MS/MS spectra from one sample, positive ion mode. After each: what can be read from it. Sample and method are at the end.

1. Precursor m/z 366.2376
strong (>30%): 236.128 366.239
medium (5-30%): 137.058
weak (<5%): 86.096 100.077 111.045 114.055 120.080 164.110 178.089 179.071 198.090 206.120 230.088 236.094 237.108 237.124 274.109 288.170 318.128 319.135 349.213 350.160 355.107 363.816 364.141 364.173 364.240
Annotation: Ion formula probably C19H32N3O4+. Estimated probability 0.82. RT 1.6 min.
Peak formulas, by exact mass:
- 86.096 = C5H12N+
- 114.055 = C5H8NO2+
- 120.080 = C8H10N+
- 137.058 = C8H9O2+
- 179.071 = C13H9N+•
- 198.090 = C13H12NO+
- 236.128 = C13H18NO3+
- 288.170 = C16H22N3O2+ loss of C3H10O2
- 366.239 = precursor

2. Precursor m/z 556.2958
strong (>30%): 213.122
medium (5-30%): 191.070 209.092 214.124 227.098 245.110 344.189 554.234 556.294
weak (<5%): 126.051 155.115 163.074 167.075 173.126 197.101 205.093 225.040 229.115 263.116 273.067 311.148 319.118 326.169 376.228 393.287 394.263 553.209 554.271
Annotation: Ion C25H42N5O9+, likely [M+H]+ of C25H41N5O9; structure open. A better scan would help confirm this. Estimated probability 0.92. RT 1.7 min.
Candidates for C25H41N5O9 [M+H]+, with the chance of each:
- CC(=O)NC(C(=O)NC(C(=O)NC(C(=O)N1CCCC1C(=O)N1CCCC1C(=O)O)C(C)C)C(C)O)C(C)O (in silico) 0.19
- other 0.81
Peak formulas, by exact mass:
- 191.070 = C11H11O3+
- 209.092 = C10H13N2O3+
- 213.122 = C10H17N2O3+
- 227.098 = C5H15N4O6+
- 311.148 = C16H23O6+
- 556.294 = precursor

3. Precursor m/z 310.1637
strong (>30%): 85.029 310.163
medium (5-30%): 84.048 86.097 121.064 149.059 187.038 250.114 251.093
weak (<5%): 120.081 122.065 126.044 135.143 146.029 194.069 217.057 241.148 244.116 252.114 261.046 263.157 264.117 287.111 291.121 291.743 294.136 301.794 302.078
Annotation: Ion formula probably C16H24NO5+. RT 1.7 min.

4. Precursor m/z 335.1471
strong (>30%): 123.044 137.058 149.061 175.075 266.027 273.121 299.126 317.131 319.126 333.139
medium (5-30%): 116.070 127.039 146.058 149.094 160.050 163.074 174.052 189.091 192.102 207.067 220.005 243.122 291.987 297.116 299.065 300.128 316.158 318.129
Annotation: Ion formula probably C18H23O6+. Some main peaks are unassigned, so the spectrum may be mixed. RT 2.0 min.

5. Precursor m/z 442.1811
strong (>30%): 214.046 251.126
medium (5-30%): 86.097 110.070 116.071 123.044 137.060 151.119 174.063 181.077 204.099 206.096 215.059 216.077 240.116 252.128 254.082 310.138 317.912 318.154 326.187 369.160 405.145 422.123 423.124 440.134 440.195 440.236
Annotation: Losses from the precursor: C5H8O4 to 310.138. Fragments with one fitting formula: 123.044 C7H7O2+, 110.070 C5H8N3+, 86.097 C5H12N+. Possible markers: 86.097 (leucine or isoleucine immonium). RT 2.0 min.

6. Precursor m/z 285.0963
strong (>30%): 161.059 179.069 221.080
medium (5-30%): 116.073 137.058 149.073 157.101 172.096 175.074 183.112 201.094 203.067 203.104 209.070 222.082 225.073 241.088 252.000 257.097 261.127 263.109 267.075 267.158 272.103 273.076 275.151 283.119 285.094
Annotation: Ion C13H17O7+, likely [M+H]+ of C13H16O7; structure open. Estimated probability 0.81. RT 2.1 min.
Peak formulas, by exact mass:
- 161.059 = C10H9O2+
- 175.074 = C11H11O2+
- 179.069 = C10H11O3+
- 221.080 = C12H13O4+ loss of CH2O2 + H2O
- 285.094 = precursor

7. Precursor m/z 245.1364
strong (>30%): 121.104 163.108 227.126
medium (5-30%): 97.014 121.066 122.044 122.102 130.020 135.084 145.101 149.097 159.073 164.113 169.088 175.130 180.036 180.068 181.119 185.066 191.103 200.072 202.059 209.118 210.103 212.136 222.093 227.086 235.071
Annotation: Ion formula probably C12H21O5+. Another ion of the same compound would help confirm this. RT 2.2 min.

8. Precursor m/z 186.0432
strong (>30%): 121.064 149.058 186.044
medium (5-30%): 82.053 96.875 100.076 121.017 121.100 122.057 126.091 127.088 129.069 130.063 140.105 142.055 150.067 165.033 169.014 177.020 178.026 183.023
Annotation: Losses from the precursor: HCl to 150.067. RT 2.2 min.

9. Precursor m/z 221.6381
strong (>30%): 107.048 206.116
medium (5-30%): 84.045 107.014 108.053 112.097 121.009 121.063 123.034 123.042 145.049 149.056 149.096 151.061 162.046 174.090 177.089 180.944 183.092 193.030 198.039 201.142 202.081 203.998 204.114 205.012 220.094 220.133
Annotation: Unknown. RT 2.2 min.

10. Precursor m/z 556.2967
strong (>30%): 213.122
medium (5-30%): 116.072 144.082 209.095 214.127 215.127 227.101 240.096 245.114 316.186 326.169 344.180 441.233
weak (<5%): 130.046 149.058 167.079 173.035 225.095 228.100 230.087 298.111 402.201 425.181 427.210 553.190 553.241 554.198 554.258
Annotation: Ion C25H42N5O9+, likely [M+H]+ of C25H41N5O9; structure open. A better scan would help confirm this. Estimated probability 0.92. RT 2.3 min.
Candidates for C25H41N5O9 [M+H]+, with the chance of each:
- CC(=O)NC(C(=O)NC(C(=O)NC(C(=O)N1CCCC1C(=O)N1CCCC1C(=O)O)C(C)C)C(C)O)C(C)O (in silico) 0.19
- other 0.81
Peak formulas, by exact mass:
- 209.095 = C15H13O+
- 213.122 = C10H17N2O3+
- 227.101 = C10H15N2O4+
- 240.096 = C10H14N3O4+
- 316.186 = C14H26N3O5+
- 326.169 = C15H24N3O5+
- 344.180 = C15H26N3O6+
- 441.233 = C20H33N4O7+

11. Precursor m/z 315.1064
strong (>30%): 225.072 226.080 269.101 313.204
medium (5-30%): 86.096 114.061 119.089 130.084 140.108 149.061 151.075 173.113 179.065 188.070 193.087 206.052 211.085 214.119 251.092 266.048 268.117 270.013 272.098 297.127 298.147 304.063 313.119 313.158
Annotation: Losses from the precursor: CH2O2 to 269.101. Fragments with one fitting formula: 86.096 C5H12N+. Possible markers: 86.096 (leucine or isoleucine immonium). RT 2.3 min.

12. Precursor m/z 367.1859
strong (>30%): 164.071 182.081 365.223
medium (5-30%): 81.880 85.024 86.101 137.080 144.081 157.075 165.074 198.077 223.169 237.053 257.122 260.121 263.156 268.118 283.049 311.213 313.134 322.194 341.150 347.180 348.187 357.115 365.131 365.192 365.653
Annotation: Losses from the precursor: HF to 347.180. Fragments with one fitting formula: 157.075 C10H9N2+, 144.081 C10H10N+. RT 2.4 min.

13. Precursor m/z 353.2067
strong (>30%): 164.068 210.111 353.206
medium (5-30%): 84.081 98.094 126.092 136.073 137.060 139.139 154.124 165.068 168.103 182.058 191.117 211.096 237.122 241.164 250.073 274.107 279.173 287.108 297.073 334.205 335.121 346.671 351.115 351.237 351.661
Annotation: Fragments with one fitting formula: 84.081 C5H10N+. Possible markers: 84.081 (lysine or pipecolate immonium). Tentative formulas, best first: C18H29N2O5+ 0.08. RT 2.4 min.

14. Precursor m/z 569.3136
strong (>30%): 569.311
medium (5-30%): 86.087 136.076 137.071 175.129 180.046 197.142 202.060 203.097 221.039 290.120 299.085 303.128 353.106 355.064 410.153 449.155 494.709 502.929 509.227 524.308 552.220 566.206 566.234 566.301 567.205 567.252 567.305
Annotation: Ion formula probably C24H50NaO13+. Another ion of the same compound would help confirm this. RT 2.5 min.

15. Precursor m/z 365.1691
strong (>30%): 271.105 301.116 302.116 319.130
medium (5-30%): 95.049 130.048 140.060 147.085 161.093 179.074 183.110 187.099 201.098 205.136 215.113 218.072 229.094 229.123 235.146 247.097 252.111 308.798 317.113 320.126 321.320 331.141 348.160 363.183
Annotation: Fragments with one fitting formula: 95.049 C6H7O+. RT 2.5 min.

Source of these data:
Organism or sample type: Mus musculus
Instrument: maXis
Study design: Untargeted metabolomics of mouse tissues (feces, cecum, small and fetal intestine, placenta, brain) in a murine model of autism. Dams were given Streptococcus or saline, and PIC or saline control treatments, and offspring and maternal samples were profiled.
Material: feces
Treatment: Streptococcus with saline
Project: CalTech murine model autism study
